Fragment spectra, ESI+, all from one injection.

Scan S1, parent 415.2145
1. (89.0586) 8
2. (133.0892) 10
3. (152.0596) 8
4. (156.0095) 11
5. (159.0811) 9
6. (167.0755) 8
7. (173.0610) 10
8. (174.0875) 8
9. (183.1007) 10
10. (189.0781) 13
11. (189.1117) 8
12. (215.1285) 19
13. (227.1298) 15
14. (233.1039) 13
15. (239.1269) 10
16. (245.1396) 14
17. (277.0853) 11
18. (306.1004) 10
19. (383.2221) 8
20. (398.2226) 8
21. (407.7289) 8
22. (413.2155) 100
Fragments with one fitting formula: 89.0586 C4H9O2+. Eluted at 3.7 min.

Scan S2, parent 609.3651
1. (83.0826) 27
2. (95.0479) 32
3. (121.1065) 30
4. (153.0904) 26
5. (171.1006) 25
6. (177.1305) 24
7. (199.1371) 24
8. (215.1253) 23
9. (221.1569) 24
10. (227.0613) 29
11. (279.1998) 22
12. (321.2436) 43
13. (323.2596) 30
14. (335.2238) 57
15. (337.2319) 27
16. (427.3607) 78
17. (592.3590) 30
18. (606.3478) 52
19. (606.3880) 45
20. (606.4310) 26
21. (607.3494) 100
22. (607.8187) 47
No annotation. Eluted at 5.2 min.

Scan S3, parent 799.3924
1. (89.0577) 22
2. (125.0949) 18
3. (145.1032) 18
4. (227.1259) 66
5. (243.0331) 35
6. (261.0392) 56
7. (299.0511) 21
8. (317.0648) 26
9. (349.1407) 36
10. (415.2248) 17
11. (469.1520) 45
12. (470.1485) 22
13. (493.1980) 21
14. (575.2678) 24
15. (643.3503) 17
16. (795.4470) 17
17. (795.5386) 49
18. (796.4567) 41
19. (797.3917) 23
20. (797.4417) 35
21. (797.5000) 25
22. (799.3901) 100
No confident match or formula. Eluted at 5.4 min.

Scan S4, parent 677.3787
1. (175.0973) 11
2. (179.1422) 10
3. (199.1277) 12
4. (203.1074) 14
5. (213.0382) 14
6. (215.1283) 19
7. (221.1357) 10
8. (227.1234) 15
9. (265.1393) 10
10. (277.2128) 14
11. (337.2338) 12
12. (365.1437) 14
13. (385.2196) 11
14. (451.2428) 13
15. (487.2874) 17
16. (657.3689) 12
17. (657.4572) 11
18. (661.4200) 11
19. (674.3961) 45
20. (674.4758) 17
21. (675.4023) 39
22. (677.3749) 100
Losses from the precursor: HF to 657.3689. Eluted at 5.6 min.

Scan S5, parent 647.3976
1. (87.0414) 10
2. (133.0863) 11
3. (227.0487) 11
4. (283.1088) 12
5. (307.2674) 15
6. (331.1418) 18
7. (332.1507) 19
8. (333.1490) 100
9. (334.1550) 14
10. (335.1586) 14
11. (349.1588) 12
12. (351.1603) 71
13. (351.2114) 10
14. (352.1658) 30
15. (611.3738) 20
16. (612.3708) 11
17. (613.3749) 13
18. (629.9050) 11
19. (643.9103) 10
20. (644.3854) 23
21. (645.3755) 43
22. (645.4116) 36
Losses from the precursor: 2 H2O to 611.3738. Eluted at 5.7 min.

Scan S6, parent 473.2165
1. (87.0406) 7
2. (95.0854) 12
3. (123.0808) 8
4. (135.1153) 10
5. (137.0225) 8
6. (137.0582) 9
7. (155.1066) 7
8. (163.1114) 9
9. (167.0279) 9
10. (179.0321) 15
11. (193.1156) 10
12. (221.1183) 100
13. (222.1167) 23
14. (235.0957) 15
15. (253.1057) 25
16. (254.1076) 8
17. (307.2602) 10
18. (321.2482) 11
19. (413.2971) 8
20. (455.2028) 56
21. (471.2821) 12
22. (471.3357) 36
Ion formula probably C26H33O8+. Eluted at 6.0 min.

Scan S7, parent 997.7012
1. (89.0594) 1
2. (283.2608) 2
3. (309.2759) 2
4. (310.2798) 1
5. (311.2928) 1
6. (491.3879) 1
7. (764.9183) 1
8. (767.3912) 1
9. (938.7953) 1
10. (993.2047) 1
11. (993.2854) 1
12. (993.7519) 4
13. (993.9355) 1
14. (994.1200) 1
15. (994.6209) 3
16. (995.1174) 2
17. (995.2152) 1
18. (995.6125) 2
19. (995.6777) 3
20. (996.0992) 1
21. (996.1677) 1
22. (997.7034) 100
Fragments with one fitting formula: 89.0594 C4H9O2+. Eluted at 8.1 min.

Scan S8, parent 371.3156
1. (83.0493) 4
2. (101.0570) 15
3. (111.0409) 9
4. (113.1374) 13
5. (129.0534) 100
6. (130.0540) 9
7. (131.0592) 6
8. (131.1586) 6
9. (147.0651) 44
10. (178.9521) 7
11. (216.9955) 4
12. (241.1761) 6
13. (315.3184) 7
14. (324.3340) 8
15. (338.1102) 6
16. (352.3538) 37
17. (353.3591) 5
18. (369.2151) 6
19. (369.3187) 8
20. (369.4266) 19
[M+H]+ of C22H42O4, probably Di(2-ethylhexyl) adipate, CCCCC(CC)COC(=O)CCCCC(=O)OCC(CC)CCCC. Likely class: Fatty Acyls. A better scan would help confirm this. Eluted at 8.2 min.
Assigned peaks: 147.0651 = C6H11O4+ | 129.0534 = C6H9O3+
Chance of each structure for C22H42O4 [M+H]+: Di(2-ethylhexyl) adipate, CCCCC(CC)COC(=O)CCCCC(=O)OCC(CC)CCCC: 0.81 | something else: 0.19

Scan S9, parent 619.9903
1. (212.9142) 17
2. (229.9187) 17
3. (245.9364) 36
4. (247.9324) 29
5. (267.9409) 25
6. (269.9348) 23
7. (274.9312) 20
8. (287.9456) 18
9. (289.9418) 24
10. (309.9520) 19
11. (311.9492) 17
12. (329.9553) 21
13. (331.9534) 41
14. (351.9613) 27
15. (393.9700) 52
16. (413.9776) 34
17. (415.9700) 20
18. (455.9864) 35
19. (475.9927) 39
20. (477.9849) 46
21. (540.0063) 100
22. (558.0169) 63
Likely inorganic or metal-containing ion. Eluted at 9.6 min.

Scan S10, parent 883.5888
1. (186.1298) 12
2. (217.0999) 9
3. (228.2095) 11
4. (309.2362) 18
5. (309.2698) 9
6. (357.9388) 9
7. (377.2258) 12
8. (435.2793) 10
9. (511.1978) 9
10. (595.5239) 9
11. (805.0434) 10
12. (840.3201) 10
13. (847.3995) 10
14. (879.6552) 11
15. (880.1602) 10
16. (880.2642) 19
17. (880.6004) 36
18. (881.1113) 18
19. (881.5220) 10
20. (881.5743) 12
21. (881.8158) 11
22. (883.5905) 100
No confident match or formula. Eluted at 9.9 min.
